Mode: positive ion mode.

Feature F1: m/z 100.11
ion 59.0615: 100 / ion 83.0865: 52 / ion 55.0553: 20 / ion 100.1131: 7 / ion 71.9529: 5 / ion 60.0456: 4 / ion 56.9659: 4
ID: Unassigned. Elutes at 12.0 min.

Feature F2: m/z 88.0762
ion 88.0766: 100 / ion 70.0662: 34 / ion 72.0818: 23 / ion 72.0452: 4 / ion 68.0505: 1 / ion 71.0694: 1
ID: Small ions: 72.0818 C4H10N+, 72.0452 C3H6NO+, 70.0662 C4H8N+. Often a marker: 70.0662 (proline immonium); isomers are possible. Elutes at 11.6 min.

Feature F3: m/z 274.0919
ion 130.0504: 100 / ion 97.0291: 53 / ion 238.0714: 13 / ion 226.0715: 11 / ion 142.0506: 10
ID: Small ions: 142.0506 C6H8NO3+, 130.0504 C5H8NO3+. Elutes at 11.5 min.

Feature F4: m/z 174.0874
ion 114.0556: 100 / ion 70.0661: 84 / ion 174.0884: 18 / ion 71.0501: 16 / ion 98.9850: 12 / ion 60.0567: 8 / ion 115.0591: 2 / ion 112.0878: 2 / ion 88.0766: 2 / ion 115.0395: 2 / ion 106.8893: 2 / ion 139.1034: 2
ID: Small ions: 114.0556 C5H8NO2+, 71.0501 C4H7O+, 70.0661 C4H8N+. Often a marker: 70.0661 (proline immonium); isomers are possible. Elutes at 11.8 min.

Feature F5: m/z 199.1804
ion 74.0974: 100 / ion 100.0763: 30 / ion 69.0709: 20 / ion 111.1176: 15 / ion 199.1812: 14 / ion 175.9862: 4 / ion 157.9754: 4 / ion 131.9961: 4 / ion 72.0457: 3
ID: Small ions: 111.1176 C8H15+, 74.0974 C4H12N+, 69.0709 C5H9+. Elutes at 12.1 min.

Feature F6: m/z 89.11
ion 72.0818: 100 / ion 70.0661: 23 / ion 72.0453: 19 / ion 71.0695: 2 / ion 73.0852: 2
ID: Small ions: 72.0818 C4H10N+. Elutes at 11.7 min.

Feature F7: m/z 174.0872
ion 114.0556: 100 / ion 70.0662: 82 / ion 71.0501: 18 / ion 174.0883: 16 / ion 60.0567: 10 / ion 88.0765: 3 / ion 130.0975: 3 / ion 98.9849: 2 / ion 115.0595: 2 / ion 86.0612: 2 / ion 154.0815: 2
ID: Small ions: 114.0556 C5H8NO2+, 71.0501 C4H7O+, 70.0662 C4H8N+. Often a marker: 70.0662 (proline immonium); isomers are possible. Elutes at 11.5 min.

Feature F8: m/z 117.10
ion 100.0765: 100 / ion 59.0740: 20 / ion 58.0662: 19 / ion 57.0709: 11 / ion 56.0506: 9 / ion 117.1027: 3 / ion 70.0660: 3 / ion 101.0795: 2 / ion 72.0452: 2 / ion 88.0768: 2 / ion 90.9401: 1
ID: No annotation. Elutes at 11.6 min.

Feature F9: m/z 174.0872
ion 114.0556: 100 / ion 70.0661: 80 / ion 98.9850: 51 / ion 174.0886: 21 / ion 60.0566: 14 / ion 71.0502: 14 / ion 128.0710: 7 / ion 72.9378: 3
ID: Small ions: 114.0556 C5H8NO2+, 71.0502 C4H7O+, 70.0661 C4H8N+. Often a marker: 70.0661 (proline immonium); isomers are possible. Elutes at 12.0 min.

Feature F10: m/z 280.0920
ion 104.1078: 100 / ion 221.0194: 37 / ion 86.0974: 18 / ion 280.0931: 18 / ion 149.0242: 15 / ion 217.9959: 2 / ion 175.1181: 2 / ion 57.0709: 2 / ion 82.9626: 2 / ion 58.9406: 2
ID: Small ions: 86.0974 C5H12N+. Often a marker: 86.0974 (leucine or isoleucine immonium); isomers are possible. Elutes at 11.6 min.

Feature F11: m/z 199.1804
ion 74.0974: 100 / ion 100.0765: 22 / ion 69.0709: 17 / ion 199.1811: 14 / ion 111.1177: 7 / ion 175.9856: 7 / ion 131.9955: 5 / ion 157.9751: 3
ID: Small ions: 111.1177 C8H15+, 74.0974 C4H12N+, 69.0709 C5H9+. Elutes at 11.7 min.

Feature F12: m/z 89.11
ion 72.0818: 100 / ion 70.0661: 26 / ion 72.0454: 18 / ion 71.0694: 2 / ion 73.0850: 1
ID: Small ions: 72.0818 C4H10N+. Elutes at 11.9 min.

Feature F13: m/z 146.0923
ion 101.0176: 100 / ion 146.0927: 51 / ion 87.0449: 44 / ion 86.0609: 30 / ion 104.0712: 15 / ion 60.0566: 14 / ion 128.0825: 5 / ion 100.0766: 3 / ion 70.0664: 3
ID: Small ions: 104.0712 C4H10NO2+, 87.0449 C4H7O2+, 86.0609 C4H8NO+. Elutes at 11.8 min.

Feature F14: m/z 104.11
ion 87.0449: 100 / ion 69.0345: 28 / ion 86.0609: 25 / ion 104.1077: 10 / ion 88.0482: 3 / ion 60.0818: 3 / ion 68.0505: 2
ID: No confident match or formula. Elutes at 12.1 min.

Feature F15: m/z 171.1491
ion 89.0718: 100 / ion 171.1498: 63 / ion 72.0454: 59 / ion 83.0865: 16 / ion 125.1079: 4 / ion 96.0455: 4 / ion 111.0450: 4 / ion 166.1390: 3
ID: Small ions: 89.0718 C3H9N2O+, 83.0865 C6H11+, 72.0454 C3H6NO+. Elutes at 11.8 min.

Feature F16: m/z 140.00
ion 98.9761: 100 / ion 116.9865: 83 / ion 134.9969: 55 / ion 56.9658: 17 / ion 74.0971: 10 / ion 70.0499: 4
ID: Likely inorganic or metal-containing ion. Elutes at 12.2 min.

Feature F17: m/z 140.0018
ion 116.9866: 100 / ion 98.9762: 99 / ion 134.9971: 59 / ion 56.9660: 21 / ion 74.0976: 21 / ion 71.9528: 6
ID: Likely inorganic or metal-containing ion. Elutes at 11.8 min.

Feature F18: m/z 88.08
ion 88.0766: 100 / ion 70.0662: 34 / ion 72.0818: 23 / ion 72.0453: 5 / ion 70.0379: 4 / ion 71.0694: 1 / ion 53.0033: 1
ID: No confident match or formula. Elutes at 12.1 min.

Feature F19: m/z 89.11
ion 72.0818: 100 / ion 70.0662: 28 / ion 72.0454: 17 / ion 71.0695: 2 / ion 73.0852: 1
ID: Small ions: 72.0818 C4H10N+. Elutes at 11.6 min.

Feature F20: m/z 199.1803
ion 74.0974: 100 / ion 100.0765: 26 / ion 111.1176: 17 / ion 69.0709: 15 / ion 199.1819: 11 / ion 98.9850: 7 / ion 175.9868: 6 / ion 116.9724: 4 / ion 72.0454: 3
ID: Small ions: 111.1176 C8H15+, 74.0974 C4H12N+, 69.0709 C5H9+. Elutes at 11.6 min.

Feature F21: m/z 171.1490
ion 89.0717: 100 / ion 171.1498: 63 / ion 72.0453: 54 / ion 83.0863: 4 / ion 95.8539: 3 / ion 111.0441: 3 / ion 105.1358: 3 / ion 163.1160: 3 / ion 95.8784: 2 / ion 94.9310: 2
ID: Small ions: 89.0717 C3H9N2O+, 72.0453 C3H6NO+. Elutes at 11.9 min.

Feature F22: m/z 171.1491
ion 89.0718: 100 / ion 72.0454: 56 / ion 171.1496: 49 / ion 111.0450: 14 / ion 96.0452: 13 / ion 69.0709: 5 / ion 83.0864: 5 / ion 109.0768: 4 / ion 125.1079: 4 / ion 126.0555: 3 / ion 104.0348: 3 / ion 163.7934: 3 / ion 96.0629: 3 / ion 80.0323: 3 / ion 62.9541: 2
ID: Small ions: 89.0718 C3H9N2O+, 72.0454 C3H6NO+, 69.0709 C5H9+. Elutes at 11.6 min.

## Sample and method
Organism: Nocardioides_sp
Mass spectrometer: Q Exactive
Preparation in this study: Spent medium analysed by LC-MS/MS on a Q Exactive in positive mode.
Sample: treatment: bacterial isolate incubation in plant exudates; material: spent medium; strain: URHA0020; method: Q Exactive, positive mode, LC-MS/MS
Project: Avena isolates exudates uptake
